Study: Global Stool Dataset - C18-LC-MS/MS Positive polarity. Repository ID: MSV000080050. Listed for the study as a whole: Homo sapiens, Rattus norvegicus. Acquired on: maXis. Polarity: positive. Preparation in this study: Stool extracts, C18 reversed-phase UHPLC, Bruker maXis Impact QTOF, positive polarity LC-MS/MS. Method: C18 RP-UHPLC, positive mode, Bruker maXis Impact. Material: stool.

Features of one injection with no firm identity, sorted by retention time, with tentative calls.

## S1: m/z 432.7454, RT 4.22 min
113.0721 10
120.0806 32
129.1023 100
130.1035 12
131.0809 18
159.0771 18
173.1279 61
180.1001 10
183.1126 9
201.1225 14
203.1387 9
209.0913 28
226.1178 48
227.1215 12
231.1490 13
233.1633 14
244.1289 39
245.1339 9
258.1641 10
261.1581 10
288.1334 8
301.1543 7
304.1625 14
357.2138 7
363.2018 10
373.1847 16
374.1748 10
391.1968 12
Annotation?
By mass alone: 120.0806 C8H10N+. Commonly read as 120.0806 (phenylalanine immonium), though other structures fit.

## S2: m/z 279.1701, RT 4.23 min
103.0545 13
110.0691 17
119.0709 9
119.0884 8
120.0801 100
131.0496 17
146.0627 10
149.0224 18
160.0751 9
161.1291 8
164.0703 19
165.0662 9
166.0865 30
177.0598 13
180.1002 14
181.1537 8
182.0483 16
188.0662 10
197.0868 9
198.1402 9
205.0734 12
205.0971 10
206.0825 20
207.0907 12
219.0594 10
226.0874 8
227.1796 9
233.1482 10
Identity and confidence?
Ion C15H23N2O3+, likely [M+H]+ of C15H22N2O3; structure open. Likely class: Carboxylic acids and derivatives. Confidence 0.76.
Assigned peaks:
- 103.0545: C8H7+
- 119.0709: C5H11O3+
- 120.0801: C8H10N+
- 131.0496: C9H7O+
- 149.0224: C8H5O3+
- 160.0751: C10H10NO+
- 161.1291: C7H17N2O2+
- 164.0703: C9H10NO2+
- 165.0662: C8H9N2O2+
- 166.0865: C9H12NO2+
- 180.1002: C10H14NO2+ (C5H9NO lost)
- 205.0734: C11H11NO3+•
- 205.0971: C11H13N2O2+ (C4H10O lost)

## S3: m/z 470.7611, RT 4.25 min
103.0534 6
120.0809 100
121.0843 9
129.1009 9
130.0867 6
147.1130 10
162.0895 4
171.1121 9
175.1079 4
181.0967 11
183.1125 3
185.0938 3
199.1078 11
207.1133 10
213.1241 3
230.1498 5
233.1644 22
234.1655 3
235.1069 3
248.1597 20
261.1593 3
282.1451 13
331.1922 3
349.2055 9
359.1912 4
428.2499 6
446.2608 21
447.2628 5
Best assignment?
By mass alone: 130.0867 C6H12NO2+, 120.0809 C8H10N+. Commonly read as 120.0809 (phenylalanine immonium), though other structures fit.

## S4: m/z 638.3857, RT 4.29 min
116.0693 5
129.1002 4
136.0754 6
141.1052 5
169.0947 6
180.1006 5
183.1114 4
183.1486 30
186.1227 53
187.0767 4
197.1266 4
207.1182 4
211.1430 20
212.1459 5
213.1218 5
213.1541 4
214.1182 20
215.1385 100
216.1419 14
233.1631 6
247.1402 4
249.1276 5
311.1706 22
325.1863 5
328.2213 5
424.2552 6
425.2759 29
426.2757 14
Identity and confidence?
Ion C30H52N7O8+, likely [M+H]+ of C30H51N7O8; structure open. Likely class: Polypeptides. Confidence 0.89.
Assigned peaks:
- 136.0754: C8H10NO+
- 180.1006: C10H14NO2+
- 183.1486: C10H19N2O+
- 186.1227: C8H16N3O2+
- 211.1430: C11H19N2O2+
- 213.1218: C10H17N2O3+
- 214.1182: C9H16N3O3+
- 215.1385: C10H19N2O3+
- 247.1402: C9H19N4O4+
- 249.1276: C18H17O+
- 424.2552: C20H34N5O5+
- 426.2757: C25H36N3O3+

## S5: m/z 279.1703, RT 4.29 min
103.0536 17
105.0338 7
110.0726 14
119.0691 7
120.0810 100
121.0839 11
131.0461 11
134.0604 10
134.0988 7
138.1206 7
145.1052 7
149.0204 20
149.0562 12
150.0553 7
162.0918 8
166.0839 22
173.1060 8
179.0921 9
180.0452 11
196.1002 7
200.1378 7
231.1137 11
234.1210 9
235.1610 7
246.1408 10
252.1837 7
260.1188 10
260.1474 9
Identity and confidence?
Ion C15H23N2O3+, likely [M+H]+ of C15H22N2O3; structure open. Likely class: Carboxylic acids and derivatives. Confidence 0.81.
Assigned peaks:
- 103.0536: C8H7+
- 105.0338: C7H5O+
- 119.0691: C5H11O3+
- 120.0810: C8H10N+
- 134.0604: C8H8NO+
- 150.0553: C8H8NO2+
- 162.0918: C10H12NO+
- 173.1060: C11H13N2+
- 231.1137: C13H15N2O2+ (C2H8O lost)

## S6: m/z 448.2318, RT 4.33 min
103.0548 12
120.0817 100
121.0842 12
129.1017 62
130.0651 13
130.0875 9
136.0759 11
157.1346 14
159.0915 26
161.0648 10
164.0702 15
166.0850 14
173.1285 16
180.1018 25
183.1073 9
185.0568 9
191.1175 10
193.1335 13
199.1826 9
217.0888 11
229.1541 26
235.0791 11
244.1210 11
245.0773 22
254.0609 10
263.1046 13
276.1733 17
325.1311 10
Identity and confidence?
By mass alone: 130.0651 C9H8N+, 120.0817 C8H10N+, 103.0548 C8H7+. Commonly read as 120.0817 (phenylalanine immonium), though other structures fit.

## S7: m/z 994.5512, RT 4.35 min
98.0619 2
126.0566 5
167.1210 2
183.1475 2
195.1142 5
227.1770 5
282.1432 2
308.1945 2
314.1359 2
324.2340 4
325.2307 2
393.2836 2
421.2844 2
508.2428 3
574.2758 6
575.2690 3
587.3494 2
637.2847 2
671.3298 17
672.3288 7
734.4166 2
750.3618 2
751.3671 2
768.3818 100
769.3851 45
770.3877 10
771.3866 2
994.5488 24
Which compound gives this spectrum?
Ion formula probably C46H76N9O15+. Confidence 0.66.

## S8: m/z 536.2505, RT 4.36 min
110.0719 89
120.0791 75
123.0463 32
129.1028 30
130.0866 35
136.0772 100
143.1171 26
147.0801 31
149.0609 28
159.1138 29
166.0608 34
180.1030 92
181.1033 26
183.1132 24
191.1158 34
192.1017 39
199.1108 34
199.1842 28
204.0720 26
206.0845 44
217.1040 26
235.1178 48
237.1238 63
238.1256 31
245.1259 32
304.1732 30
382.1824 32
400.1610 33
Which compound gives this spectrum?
By mass alone: 130.0866 C6H12NO2+, 129.1028 C6H13N2O+.
